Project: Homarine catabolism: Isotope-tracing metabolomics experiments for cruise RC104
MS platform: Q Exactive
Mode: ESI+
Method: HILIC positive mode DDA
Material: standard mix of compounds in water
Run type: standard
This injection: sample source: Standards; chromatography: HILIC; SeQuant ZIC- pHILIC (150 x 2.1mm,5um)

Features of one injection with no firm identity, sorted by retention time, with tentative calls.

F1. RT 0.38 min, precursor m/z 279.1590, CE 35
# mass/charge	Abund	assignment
51.0419	5
54.9919	6
57.0706	21	C4H9+
77.1059	6
132.0642	6
149.0235	100	C8H5O3+
197.0915	6
219.2729	7
226.9561	8
Annotation: Tentatively Dibutyl phthalate, CCCCOC(=O)c1ccccc1C(=O)OCCCC or a related isomer (C16H22O4, [M+H]+). Estimated probability 0.52.
Candidates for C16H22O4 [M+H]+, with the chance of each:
- 52% Dibutyl phthalate, CCCCOC(=O)c1ccccc1C(=O)OCCCC
- 10% Diisobutyl phthalate, CC(C)COC(=O)c1ccccc1C(=O)OCC(C)C
- 38% something else

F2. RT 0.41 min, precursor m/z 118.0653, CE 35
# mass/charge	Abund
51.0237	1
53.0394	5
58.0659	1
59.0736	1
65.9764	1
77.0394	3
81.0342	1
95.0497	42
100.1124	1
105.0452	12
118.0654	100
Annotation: Ion formula probably C8H8N+.

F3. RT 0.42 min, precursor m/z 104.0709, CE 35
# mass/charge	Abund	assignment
57.0343	28	C3H5O+ (loss of CH5NO)
58.0660	10	C3H8N+ (loss of CH2O2)
60.0816	5	C3H10N+ (loss of CO2)
62.9299	10
65.9816	6
68.0542	5
86.0607	100	C4H8NO+ (loss of H2O)
104.0711	97	C4H10NO2+ (precursor)
Annotation: Likely 3-aminoisobutanoic acid, CC(CN)C(=O)O (C4H9NO2, [M+H]+). Estimated probability 0.79.
Candidates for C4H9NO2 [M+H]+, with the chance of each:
- 79% 3-aminoisobutanoic acid, CC(CN)C(=O)O
- 21% something else

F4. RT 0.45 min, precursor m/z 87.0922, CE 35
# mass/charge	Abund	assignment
53.0394	3
58.0659	3
70.0658	100	C4H8N+ (loss of NH3)
87.0922	26	C4H11N2+ (precursor)
Annotation: Ion C4H11N2+, likely [M+H]+ of C4H10N2; structure open. Estimated probability 0.85.
Candidates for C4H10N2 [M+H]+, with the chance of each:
- 11% 2-methylprop-1-ene-1,1-diamine, CC(C)=C(N)N
- 4% 1-imino-2-methylpropan-2-amine, CC(C)(N)C=N
- 4% but-3-ene-1,1-diamine, C=CCC(N)N
- 4% 2-(methylideneamino)propan-2-amine, C=NC(C)(C)N
- 3% pyrrolidin-3-amine, NC1CCNC1
- 74% something else

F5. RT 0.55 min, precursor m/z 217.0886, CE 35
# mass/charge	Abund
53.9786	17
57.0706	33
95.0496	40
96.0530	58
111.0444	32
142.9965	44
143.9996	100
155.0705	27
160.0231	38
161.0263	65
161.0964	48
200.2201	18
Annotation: Precursor loses C4H8 to 161.0263. Small ions: 155.0705 C8H11O3+, 111.0444 C6H7O2+, 95.0496 C6H7O+. The spectrum may be mixed.

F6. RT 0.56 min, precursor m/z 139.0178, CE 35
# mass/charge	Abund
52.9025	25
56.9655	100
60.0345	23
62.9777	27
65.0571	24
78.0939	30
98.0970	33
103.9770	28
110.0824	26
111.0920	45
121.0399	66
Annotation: Probably not a sample metabolite as such: calcium adduct ion, CaC4H7N2O+. This scan alone may not settle the call. Estimated probability 0.90.

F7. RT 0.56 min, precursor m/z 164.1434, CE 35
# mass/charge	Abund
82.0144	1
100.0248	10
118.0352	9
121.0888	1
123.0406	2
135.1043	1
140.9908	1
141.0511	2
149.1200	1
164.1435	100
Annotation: Ion formula probably C11H18N+.

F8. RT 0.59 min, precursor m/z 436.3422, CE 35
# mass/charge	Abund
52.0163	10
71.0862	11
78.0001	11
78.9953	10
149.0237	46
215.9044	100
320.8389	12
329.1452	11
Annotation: Ion formula probably C26H46NO4+. This scan alone may not settle the call. Much of the strong signal is not assigned to this ion.

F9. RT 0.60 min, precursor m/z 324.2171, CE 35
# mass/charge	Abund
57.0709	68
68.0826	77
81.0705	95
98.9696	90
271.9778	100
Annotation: Ion formula probably C18H30NO4+. This scan alone may not settle the call.

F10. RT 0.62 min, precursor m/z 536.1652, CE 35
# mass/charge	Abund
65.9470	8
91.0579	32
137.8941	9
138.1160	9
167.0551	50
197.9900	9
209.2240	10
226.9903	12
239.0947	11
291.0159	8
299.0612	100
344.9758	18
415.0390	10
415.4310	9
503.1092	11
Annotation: Likely siloxane background ion. Estimated probability 0.95.

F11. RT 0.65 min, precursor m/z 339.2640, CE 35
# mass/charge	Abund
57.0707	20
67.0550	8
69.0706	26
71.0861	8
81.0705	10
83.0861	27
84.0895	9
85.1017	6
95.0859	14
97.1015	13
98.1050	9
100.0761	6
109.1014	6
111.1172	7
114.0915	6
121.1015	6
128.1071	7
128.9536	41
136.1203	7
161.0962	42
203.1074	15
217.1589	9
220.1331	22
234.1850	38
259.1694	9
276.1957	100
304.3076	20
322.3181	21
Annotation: Small ions: 161.0962 C11H13O+, 128.1071 C7H14NO+, 121.1015 C9H13+, 114.0915 C6H12NO+, 111.1172 C8H15+, 109.1014 C8H13+, 100.0761 C5H10NO+, 97.1015 C7H13+, 95.0859 C7H11+, 85.1017 C6H13+, 83.0861 C6H11+, 81.0705 C6H9+, 71.0861 C5H11+.

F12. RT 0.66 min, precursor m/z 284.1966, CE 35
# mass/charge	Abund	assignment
60.8979	6
170.8017	6
178.8121	6
193.1337	24	C11H17N2O+ (loss of C3H9NO2)
212.1286	7	C11H18NO3+ (loss of C3H8N2)
221.1288	14	C12H17N2O2+ (loss of C2H9NO)
239.1388	100	C12H19N2O3+ (loss of C2H7N)
274.1397	8
284.1973	9	C14H26N3O3+ (precursor)
Annotation: Ion formula probably C14H26N3O3+. Estimated probability 0.86.

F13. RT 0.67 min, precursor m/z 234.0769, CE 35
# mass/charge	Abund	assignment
57.0706	1
67.0420	1
87.9090	1
88.0284	1
112.0736	19	C4H11NNaO+
128.9534	3
136.9152	1
144.9930	72	C3H6NaO3S+ (loss of C4H11NO)
160.0346	3
163.0036	2
178.1228	8
186.0198	2
186.1858	1
187.8828	3
210.8987	2
218.1541	3
218.9605	5
234.0771	100	C7H17NNaO4S+ (precursor)
Annotation: Tentatively C[N+](C)(CCO)CCCS(=O)(=O)[O-] (C7H17NO4S, [M+Na]+). Estimated probability 0.54.
Candidates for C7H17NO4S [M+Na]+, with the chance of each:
- 54% C[N+](C)(CCO)CCCS(=O)(=O)[O-]
- 46% something else

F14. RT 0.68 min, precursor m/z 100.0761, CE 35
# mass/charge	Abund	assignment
55.0550	1	C4H7+ (loss of CH3NO)
58.0296	2	C2H4NO+ (loss of C3H6)
58.0659	1	C3H8N+ (loss of C2H2O)
69.0342	2	C4H5O+ (loss of CH5N)
72.0451	6	C3H6NO+ (loss of C2H4)
72.0815	1	C4H10N+ (loss of CO)
74.0970	1
82.0658	2	C5H8N+ (loss of H2O)
83.0497	1	C5H7O+ (loss of NH3)
83.0862	2
98.0603	1
100.0761	100	C5H10NO+ (precursor)
Annotation: Ion C5H10NO+, likely [M+H]+ of C5H9NO; structure open. Estimated probability 0.87.
Candidates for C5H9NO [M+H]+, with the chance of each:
- 16% Butyl isocyanate, CCCCN=C=O
- 7% 4-ethylazetidin-2-one, CCC1CC(=O)N1
- 77% something else

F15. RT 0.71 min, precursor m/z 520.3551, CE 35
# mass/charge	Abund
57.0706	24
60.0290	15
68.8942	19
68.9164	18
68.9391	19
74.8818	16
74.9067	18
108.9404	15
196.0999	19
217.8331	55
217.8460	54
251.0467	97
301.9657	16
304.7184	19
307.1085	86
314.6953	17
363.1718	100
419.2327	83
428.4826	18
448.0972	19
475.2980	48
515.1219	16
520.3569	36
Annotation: Ion formula probably C30H51NO4P+. This scan alone may not settle the call.

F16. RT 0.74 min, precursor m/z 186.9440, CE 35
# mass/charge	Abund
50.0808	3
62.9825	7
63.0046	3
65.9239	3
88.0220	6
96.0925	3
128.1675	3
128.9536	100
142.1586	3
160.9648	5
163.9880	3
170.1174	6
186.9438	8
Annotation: Likely inorganic or metal-containing ion. Estimated probability 0.80.

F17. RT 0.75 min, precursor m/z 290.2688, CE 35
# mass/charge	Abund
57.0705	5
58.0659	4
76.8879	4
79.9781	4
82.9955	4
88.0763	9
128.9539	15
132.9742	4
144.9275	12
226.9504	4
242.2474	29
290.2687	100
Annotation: Ion formula probably C16H36NO3+.

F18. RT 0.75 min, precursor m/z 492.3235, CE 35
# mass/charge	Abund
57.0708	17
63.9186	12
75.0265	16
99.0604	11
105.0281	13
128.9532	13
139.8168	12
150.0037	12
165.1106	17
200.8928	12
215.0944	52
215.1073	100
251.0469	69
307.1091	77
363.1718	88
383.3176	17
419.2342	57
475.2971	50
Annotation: Ion C28H47NO4P+, likely [M+NH4]+ of C28H43O4P; structure open.

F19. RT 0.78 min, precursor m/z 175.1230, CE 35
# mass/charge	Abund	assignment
69.8871	2
80.9503	2
104.8741	2
119.0858	2	C9H11+ (loss of C2H4N2)
160.0998	4	C10H12N2+•
175.1230	100	C11H15N2+ (precursor)
Annotation: Ion C11H15N2+, likely [M+H]+ of C11H14N2; structure open. Estimated probability 0.73.
